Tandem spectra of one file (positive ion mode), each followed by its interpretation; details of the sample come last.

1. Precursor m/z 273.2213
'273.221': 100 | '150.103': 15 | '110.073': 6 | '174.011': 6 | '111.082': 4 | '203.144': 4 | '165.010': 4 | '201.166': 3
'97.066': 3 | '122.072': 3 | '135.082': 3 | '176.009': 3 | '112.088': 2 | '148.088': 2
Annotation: Best ion formula, uncertain: C19H29O+. This scan alone may not settle the call. RT = 6.6 min

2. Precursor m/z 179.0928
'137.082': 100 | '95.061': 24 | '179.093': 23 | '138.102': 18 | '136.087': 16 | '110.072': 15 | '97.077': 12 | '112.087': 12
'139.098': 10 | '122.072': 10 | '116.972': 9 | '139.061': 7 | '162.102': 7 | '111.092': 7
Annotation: Ion C8H11N4O+, likely [M+H]+ of C8H10N4O; structure open. Estimated probability 0.84. RT = 6.6 min.
Peaks: m/z 179.093 C8H11N4O+ precursor; m/z 139.061 C5H7N4O+ (loss of C3H4); m/z 137.082 C6H9N4+ (loss of C2H2O); m/z 136.087 C7H10N3+ (loss of HNCO); m/z 122.072 C6H8N3+ (loss of C2H3NO); m/z 112.087 C5H10N3+ (loss of C3HNO); m/z 111.092 C6H11N2+ (loss of C2N2O); m/z 110.072 C5H8N3+ (loss of C3H3NO); m/z 97.077 C5H9N2+ (loss of C3H2N2O); m/z 95.061 C5H7N2+ (loss of C3H4N2O)

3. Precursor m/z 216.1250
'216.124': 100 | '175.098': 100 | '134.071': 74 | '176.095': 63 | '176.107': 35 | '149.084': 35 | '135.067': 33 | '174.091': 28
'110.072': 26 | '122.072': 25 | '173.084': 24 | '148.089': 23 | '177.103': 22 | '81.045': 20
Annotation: Best ion formula, uncertain: C11H14N5+. The call may need more than this one scan. RT = 6.5 min

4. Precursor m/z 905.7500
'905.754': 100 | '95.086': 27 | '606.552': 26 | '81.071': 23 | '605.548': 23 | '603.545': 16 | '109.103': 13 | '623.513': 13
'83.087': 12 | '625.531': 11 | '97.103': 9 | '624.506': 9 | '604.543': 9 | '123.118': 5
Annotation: Best ion formula, uncertain: C57H100NaO6+. What was isolated is the M+2 isotope of that ion. RT = 6.5 min

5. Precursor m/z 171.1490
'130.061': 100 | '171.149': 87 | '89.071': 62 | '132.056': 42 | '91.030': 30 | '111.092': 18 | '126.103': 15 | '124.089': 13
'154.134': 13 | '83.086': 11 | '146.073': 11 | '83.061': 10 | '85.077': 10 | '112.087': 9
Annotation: Best ion formula, uncertain: C9H19N2O+. This scan alone may not settle the call. RT = 6.6 min

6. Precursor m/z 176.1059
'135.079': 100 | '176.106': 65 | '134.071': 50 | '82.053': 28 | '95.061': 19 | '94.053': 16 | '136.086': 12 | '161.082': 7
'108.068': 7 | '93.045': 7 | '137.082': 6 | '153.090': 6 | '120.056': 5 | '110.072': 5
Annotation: Low-mass fragments fit 161.082 C8H9N4+, 137.082 C6H9N4+, 134.071 C7H8N3+, 120.056 C6H6N3+, 110.072 C5H8N3+. No confident formula. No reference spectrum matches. RT = 6.6 min

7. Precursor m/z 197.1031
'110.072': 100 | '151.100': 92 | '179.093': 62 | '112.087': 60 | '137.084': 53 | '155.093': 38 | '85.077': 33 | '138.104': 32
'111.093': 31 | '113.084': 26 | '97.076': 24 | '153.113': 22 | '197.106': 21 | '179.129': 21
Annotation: Ion C8H13N4O2+, likely [M+H]+ of C8H12N4O2; structure open. RT = 6.5 min

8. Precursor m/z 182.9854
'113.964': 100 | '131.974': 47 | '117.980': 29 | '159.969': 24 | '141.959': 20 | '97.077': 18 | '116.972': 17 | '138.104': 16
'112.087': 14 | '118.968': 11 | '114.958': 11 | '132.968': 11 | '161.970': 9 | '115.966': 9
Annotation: Likely inorganic or metal-containing ion. Estimated probability 0.80. RT = 6.6 min

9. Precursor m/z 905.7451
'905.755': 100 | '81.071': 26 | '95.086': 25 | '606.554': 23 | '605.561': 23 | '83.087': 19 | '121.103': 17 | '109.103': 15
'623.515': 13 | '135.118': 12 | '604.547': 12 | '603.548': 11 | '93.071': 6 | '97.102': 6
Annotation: Best ion formula, uncertain: C57H100NaO6+. What was isolated is the M+2 isotope of that ion. RT = 6.6 min

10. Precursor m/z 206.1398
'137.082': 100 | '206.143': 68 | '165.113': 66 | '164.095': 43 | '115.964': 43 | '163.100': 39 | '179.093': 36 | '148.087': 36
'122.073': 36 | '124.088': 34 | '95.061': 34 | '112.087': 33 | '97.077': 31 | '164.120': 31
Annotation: Low-mass fragments fit 165.113 C8H13N4+, 148.087 C8H10N3+, 137.082 C6H9N4+, 97.077 C5H9N2+, 95.061 C5H7N2+. No confident formula. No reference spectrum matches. RT = 6.6 min

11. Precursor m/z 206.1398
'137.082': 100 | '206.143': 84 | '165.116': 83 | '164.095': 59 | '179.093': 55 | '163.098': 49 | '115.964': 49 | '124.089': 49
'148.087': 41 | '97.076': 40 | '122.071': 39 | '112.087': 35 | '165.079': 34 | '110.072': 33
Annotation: Low-mass fragments fit 163.098 C8H11N4+, 148.087 C8H10N3+, 137.082 C6H9N4+, 122.071 C6H8N3+, 110.072 C5H8N3+, 97.076 C5H9N2+. No confident formula. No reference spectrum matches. RT = 6.5 min

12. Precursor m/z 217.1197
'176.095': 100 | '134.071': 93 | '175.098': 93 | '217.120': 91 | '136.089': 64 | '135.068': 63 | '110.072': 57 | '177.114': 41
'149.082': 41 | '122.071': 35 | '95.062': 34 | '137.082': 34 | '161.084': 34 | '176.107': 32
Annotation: Best ion formula, uncertain: C10H13N6+. This scan alone may not settle the call. RT = 6.6 min

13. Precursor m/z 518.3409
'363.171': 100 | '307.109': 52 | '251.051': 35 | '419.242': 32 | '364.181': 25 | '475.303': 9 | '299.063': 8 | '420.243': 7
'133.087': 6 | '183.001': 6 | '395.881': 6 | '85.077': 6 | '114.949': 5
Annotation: Best ion formula, uncertain: C30H49NO4P+. Estimated probability 0.70. RT = 6.6 min.
Peaks: m/z 364.181 C20H29O4P+•; m/z 363.171 C20H28O4P+; m/z 307.109 C16H20O4P+

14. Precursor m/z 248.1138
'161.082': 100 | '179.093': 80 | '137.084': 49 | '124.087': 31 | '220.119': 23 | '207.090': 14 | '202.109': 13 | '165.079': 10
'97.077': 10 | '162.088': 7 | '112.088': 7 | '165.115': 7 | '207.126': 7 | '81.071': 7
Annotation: Best ion formula, uncertain: C11H14N5O2+. Estimated probability 0.61. RT = 6.5 min.
Peaks: m/z 220.119 C10H14N5O+ (loss of CO); m/z 202.109 C10H12N5+ (loss of CH2O2); m/z 179.093 C8H11N4O+ (loss of C3H3NO); m/z 165.079 C9H11NO2+•; m/z 161.082 C8H9N4+ (loss of C3H5NO2); m/z 137.084 C8H11NO+•; m/z 124.087 C6H10N3+

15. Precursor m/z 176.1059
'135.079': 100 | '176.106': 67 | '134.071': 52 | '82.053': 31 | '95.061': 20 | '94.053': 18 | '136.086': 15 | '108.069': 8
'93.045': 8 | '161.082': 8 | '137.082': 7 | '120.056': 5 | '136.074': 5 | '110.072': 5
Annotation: Low-mass fragments fit 161.082 C8H9N4+, 137.082 C6H9N4+, 134.071 C7H8N3+, 120.056 C6H6N3+. No confident formula. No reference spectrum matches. RT = 6.5 min

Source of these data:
Listed for the study as a whole: Homo sapiens, environmental samples
Mass spectrometer: Orbitrap (Q-Exactive)
Preparation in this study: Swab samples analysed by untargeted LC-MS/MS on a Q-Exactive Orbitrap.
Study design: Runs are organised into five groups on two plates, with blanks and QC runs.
Sample: material: swab
